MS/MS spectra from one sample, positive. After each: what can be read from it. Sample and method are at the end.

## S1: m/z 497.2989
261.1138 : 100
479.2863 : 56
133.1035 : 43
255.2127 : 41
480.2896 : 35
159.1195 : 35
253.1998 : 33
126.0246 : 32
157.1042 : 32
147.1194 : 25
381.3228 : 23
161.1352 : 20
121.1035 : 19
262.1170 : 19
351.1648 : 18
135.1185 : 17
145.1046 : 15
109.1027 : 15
Ion formula C27H45O6S+; adduct and structure open. A better scan would help confirm this. Confidence 0.92. Observed at 4.5 min.

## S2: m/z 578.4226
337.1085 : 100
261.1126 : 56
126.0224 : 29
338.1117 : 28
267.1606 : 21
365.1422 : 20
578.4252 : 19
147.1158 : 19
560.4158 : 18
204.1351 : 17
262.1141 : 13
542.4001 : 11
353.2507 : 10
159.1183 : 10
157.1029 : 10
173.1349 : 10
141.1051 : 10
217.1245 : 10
C32H56N3O6+; most likely C32H55N3O6 as [M+H]+. No structure assigned. A better scan would help confirm this. Confidence 0.76. Observed at 4.8 min.
Possible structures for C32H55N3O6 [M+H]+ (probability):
  0.15 CC(CCC(=O)NCC(=O)NC(CCCCN)C(=O)O)C1CCC2C3CCC4CC(O)CCC4(C)C3CC(O)C12C
  0.05 CC(CCC(=O)NCC(=O)NC(CCCCN)C(=O)O)C1CCC2C3CC(O)C4CC(O)CCC4(C)C3CCC12C (in silico)
  0.04 CC(CCC(=O)NCC(=O)NC(CCCCN)C(=O)O)C1CCC2C3C(O)CC4CC(O)CCC4(C)C3CCC12C (in silico)
  0.76 none of these

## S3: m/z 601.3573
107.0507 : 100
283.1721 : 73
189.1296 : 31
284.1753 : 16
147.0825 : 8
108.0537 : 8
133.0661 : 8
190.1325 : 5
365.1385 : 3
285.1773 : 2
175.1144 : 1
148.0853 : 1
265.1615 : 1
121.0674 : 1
Ion formula probably C38H49O6+. A better scan would help confirm this. Confidence 0.71. Observed at 4.9 min.

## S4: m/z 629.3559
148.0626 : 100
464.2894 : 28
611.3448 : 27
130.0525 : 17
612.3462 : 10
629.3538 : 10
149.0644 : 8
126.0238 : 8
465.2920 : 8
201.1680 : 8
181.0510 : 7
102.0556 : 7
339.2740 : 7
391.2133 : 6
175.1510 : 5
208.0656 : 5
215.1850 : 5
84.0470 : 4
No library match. No formula scored well. Precursor loses H2O to 611.3448. Fragments with one fitting formula: 102.0556 C4H8NO2+. Observed at 4.6 min.

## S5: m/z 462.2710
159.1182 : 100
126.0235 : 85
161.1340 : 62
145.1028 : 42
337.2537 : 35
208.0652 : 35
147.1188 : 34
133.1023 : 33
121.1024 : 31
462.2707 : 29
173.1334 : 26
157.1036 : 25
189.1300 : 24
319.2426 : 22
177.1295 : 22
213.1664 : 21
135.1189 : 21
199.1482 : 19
Ion formula probably C26H40NO4S+. Confidence 0.64. Observed at 4.9 min.

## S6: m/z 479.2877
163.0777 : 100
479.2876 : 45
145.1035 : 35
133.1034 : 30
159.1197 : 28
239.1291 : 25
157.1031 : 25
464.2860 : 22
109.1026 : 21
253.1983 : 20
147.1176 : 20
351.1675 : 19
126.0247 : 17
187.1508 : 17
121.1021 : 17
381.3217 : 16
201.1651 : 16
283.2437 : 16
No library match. No formula scored well. Fragments with one fitting formula: 109.1026 C8H13+. Observed at 4.5 min.

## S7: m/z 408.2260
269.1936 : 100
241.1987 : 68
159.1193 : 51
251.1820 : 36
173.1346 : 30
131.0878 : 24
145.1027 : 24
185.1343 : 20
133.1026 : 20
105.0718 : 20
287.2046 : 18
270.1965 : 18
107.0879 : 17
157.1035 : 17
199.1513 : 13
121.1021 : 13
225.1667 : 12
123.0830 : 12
Peaks explained: 173.1346 C13H17+, 145.1027 C11H13+. Ion formula probably C22H34NO4S+. Confidence 0.78. Observed at 4.0 min.

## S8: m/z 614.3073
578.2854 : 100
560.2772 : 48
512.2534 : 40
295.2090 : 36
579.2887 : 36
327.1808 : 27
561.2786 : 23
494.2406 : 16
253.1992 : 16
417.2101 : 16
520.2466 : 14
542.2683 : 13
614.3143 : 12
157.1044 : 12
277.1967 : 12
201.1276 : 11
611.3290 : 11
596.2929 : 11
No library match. Candidate ion formulas, none certain: C27H52NO10S2+, score 0.11. Precursor loses H2O to 596.2929, 2 H2O to 578.2854, 3 H2O to 560.2772. Observed at 4.4 min.

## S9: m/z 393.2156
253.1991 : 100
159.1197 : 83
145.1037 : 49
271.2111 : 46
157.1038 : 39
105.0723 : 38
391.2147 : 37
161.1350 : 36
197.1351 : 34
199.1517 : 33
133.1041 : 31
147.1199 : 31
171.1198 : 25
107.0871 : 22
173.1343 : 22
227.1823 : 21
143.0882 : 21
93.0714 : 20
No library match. Candidate ion formulas, none certain: C22H28F3N2O+, score 0.88. Top candidate: [M+H]+ of C22H27F3N2O. Fragments with one fitting formula: 107.0871 C8H11+, 93.0714 C7H9+. Observed at 4.6 min.

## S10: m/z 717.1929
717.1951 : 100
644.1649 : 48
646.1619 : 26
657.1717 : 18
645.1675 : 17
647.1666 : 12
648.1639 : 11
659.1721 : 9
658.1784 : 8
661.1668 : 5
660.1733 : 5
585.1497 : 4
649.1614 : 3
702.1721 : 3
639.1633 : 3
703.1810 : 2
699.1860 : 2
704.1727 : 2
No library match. Candidate ion formulas, none certain: C36H33N2O14+, score 0.12. Precursor loses C2H4O2 to 657.1717. Observed at 5.2 min.

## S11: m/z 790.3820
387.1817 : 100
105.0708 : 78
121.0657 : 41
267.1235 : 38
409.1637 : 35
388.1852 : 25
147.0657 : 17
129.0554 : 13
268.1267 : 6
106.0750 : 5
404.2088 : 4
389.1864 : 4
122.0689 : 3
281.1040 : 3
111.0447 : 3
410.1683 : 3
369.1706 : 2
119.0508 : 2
C44H56NO12+; most likely C22H26O6 as [2M+NH4]+. No structure assigned. Another ion of the same compound would help confirm this. Confidence 0.81. Observed at 5.3 min.

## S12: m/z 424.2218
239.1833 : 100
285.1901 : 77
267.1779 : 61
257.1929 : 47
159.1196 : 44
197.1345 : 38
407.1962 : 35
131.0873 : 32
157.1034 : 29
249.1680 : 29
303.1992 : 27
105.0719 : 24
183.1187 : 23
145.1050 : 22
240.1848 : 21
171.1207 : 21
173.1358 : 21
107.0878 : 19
Ion formula probably C22H34NO5S+. Confidence 0.79. Observed at 3.8 min.

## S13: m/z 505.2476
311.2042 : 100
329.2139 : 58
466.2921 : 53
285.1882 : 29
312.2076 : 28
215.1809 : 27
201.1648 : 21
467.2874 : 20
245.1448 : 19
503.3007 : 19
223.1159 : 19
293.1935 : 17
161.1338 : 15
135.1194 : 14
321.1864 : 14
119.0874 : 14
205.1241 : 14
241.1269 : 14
Ion formula probably C27H37O9+. Confidence 0.54. Observed at 4.8 min.

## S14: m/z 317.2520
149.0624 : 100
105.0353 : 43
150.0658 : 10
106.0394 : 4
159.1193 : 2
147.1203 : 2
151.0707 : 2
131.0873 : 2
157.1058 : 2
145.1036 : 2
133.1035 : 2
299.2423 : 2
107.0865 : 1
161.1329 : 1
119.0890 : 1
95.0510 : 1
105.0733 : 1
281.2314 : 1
Ion formula probably C21H33O2+. Another ion of the same compound would help confirm this. Much of the strong signal is not assigned to this ion. Observed at 4.2 min.

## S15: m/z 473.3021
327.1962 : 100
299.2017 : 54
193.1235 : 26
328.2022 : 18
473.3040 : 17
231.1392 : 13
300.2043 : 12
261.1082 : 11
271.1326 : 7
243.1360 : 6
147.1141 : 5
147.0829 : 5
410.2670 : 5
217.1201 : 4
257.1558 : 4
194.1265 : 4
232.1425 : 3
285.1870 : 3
C27H41N2O5+; most likely C27H40N2O5 as [M+H]+. No structure assigned. Confidence 0.76. Observed at 5.4 min.
Possible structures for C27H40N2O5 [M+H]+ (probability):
  0.17 CCCCCc1cc(O)c2c(c1)OC(C)(C)C1CCC(C(=O)NC(CCCCN)C(=O)O)=CC21 (in silico)
  0.83 none of these

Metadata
Organism: Homo sapiens
Mass spectrometer: maXis
Study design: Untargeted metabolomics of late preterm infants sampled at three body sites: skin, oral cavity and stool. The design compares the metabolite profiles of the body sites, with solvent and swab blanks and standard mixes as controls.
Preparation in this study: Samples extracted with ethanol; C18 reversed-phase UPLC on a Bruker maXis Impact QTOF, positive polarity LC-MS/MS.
Material: feces
Method: C18 RP-UPLC maXis Impact positive mode
Clinical group: healthy late preterm infant
